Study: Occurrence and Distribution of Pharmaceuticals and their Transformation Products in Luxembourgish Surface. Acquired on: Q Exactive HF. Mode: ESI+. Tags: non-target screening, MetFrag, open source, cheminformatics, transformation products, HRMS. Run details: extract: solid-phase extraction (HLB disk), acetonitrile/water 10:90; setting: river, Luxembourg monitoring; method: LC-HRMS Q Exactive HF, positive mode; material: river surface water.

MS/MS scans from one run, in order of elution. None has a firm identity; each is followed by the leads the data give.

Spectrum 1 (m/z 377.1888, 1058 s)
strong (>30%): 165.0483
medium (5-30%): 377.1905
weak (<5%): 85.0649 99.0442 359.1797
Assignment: Candidate ion formulas, none certain: C20H29N2O3S+ (100% of fragment height). Top candidate: [M+H]+ of C20H28N2O3S.

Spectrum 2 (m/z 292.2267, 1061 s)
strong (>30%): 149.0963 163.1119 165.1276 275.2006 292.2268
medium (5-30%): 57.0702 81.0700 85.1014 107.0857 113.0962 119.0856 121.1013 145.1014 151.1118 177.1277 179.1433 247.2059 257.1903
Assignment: Neutral losses: NH3 to 275.2006, H2O + NH3 to 257.1903, CH3NO to 247.2059. Tentative composition C18H30NO2+. A better scan would help confirm this.

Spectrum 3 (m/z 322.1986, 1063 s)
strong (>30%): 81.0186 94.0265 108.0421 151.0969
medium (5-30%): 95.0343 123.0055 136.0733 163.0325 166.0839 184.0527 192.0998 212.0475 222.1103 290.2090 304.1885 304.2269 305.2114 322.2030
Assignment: Candidate ion formulas, none certain: C16H29NNaO4+ (78% of fragment height).
